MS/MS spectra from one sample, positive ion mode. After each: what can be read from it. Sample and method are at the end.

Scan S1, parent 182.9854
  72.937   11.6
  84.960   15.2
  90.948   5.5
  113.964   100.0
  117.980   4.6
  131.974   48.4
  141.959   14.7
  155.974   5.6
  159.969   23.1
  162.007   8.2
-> Likely inorganic or metal-containing ion. Confidence 0.80. RT 2.5 min.

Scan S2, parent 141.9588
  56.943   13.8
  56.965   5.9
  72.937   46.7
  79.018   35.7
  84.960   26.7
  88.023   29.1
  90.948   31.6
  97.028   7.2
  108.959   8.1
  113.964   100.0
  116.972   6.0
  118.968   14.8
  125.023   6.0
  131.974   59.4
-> Likely inorganic or metal-containing ion. Confidence 0.80. RT 2.8 min.

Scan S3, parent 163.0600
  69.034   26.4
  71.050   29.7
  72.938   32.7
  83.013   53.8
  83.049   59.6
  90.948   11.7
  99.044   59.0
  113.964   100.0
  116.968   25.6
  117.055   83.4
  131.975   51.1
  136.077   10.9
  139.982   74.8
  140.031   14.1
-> The ion is C6H11O5+. Some main peaks are unassigned, so the spectrum may be mixed. RT 2.8 min.

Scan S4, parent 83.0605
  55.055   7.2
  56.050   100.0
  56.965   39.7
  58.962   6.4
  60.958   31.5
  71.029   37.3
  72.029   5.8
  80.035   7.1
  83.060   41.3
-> [M+H]+ of C4H6N2; best candidate, uncertain: Fomepizole, Cc1cn[nH]c1. RT 2.7 min.

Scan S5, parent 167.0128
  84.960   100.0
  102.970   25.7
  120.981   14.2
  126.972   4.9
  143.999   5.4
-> Reads as calcium adduct ion (CaC5H7N2O2+). Confidence 0.89. RT 2.7 min.

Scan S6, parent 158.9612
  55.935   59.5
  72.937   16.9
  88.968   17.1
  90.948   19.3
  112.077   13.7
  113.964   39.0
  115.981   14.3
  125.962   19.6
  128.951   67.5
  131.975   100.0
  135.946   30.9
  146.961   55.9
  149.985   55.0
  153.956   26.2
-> Likely inorganic or metal-containing ion. Confidence 0.80. RT 3.0 min.

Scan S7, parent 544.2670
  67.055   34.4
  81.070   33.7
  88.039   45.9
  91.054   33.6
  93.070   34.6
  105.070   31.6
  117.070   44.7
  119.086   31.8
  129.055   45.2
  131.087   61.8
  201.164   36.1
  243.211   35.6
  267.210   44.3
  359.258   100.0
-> A weak lead: LPS 20:5, C26H42NO9P, [M+H]+. Confidence 0.69. RT 2.8 min.

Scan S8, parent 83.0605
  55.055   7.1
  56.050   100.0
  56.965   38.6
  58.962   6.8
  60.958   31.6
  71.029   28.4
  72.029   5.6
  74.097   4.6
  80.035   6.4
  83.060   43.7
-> [M+H]+ of C4H6N2; best candidate, uncertain: Fomepizole, Cc1cn[nH]c1. Likely class: Azoles. Confidence 0.51. RT 3.1 min.
Chance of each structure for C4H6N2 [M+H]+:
- Fomepizole, Cc1cn[nH]c1, p=51%
- 4-methylimidazole, Cc1cnc[nH]1, p=7%
- other, p=42%

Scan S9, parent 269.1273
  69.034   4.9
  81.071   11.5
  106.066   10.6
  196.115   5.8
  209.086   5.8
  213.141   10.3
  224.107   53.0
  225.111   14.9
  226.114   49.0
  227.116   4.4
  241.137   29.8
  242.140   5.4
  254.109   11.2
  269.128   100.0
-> The ion is C16H17N2O2+. A better scan would help confirm this. RT 2.7 min.

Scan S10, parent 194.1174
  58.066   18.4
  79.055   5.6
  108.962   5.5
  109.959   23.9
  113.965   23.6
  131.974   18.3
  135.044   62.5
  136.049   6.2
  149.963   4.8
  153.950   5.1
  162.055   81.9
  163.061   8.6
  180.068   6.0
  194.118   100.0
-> Best ion formula, uncertain: C11H16NO2+. RT 2.7 min.

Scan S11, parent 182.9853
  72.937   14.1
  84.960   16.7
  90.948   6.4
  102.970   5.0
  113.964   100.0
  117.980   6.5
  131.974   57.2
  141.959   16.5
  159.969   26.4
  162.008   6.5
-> Likely inorganic or metal-containing ion. Confidence 0.80. RT 3.0 min.

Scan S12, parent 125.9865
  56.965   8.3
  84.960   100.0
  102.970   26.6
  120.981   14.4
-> Reads as calcium adduct ion (CaC3H4NO2+). Confidence 0.65. RT 3.0 min.

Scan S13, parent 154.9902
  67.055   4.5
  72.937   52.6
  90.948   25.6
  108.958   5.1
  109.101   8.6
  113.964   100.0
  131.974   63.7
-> Likely inorganic or metal-containing ion. Confidence 0.80. RT 2.7 min.

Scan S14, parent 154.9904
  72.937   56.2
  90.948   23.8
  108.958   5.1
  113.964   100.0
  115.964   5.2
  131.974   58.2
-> Likely inorganic or metal-containing ion. Confidence 0.80. RT 3.1 min.

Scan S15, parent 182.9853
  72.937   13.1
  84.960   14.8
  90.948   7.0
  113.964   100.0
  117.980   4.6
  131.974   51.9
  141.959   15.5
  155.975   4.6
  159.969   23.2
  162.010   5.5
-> Likely inorganic or metal-containing ion. Confidence 0.80. RT 2.8 min.

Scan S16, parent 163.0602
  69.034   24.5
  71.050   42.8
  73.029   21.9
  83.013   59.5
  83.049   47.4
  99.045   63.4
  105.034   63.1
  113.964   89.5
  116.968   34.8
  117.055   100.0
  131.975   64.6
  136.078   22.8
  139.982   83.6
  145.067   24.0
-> The ion is C6H11O5+. RT 2.7 min.

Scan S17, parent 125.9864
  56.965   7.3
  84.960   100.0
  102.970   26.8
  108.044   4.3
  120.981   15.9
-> Reads as calcium adduct ion (CaC3H4NO2+). Confidence 0.65. RT 2.7 min.

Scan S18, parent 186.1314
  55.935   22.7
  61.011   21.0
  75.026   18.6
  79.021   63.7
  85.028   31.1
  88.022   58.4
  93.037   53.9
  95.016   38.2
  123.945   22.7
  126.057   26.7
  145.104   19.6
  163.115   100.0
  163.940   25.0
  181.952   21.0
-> Best ion formula, uncertain: C10H20NS+. Some main peaks are unassigned, so the spectrum may be mixed. RT 2.5 min.

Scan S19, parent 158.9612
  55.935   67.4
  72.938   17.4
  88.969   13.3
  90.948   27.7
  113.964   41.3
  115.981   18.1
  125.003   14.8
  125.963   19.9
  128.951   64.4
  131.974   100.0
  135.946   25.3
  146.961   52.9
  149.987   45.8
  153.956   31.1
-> Likely inorganic or metal-containing ion. Confidence 0.80. RT 2.7 min.

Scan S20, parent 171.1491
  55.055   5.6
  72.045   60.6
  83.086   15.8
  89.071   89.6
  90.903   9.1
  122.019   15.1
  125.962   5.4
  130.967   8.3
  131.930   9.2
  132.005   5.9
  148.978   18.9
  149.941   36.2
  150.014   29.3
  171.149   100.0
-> [M+H]+ of C9H18N2O; best candidate, uncertain: 3-Cyclohexyl-1,1-dimethylurea, CN(C)C(=O)NC1CCCCC1. A better scan would help confirm this. Confidence 0.58. RT 2.7 min.
Chance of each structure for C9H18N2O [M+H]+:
- 3-Cyclohexyl-1,1-dimethylurea, CN(C)C(=O)NC1CCCCC1, p=58%
- other, p=42%

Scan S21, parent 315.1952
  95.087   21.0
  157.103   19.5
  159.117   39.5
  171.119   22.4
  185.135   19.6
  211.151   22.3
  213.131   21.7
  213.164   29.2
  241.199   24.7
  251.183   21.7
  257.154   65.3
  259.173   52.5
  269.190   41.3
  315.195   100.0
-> The ion is C20H27O3+. RT 2.9 min.

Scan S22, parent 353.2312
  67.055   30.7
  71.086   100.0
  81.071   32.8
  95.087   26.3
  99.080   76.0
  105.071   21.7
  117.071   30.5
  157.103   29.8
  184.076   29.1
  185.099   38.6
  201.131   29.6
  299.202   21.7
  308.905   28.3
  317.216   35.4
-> Best ion formula, uncertain: C20H33O5+. A better scan would help confirm this. Confidence 0.84. RT 2.5 min.

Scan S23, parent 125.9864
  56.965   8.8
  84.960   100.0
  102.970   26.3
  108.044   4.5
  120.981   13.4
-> Reads as calcium adduct ion (CaC3H4NO2+). Confidence 0.65. RT 2.5 min.

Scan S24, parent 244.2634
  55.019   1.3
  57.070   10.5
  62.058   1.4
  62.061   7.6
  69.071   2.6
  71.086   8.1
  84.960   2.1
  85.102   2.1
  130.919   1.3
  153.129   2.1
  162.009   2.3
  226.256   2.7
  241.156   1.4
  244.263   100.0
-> C15H34NO+; most likely C15H33NO as [M+H]+. No structure assigned. Confidence 0.82. RT 3.0 min.

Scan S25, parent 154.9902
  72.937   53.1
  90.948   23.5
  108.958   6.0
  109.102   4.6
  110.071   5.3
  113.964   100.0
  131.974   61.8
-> Likely inorganic or metal-containing ion. Confidence 0.80. RT 2.6 min.

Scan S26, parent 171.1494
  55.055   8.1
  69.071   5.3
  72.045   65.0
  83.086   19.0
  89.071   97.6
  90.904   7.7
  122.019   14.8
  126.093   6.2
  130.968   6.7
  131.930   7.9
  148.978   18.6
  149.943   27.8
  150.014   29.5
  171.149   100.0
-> [M+H]+ of C9H18N2O; best candidate, uncertain: 3-Cyclohexyl-1,1-dimethylurea, CN(C)C(=O)NC1CCCCC1. Confidence 0.53. RT 3.0 min.
Chance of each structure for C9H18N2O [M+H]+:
- 3-Cyclohexyl-1,1-dimethylurea, CN(C)C(=O)NC1CCCCC1, p=53%
- other, p=47%

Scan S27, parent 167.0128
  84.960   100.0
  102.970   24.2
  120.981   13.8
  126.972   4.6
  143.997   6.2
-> Likely inorganic or metal-containing ion. Confidence 0.80. RT 2.6 min.

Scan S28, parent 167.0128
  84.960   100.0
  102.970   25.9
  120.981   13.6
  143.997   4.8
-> Likely inorganic or metal-containing ion. Confidence 0.80. RT 2.9 min.

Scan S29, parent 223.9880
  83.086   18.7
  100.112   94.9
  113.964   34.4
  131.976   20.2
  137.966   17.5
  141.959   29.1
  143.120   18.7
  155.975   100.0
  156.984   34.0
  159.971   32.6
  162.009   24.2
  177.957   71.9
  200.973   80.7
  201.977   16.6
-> Likely inorganic or metal-containing ion. Confidence 0.80. RT 2.9 min.

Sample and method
Organism or sample type: Mus musculus
MS platform: Q-Exactive
Preparation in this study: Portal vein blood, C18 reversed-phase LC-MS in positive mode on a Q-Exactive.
Method: C18 reversed-phase, positive mode, Q-Exactive
Genotype: LDLR knockout
Material: portal vein blood
Treatment: air (control)
Latitude and longitude as deposited: 32.84 N, 117.26 W
Time: 6 weeks
Medium: high-fat diet
Study: Mouse Blood Metabolites
Tags: Mouse, Blood
MassIVE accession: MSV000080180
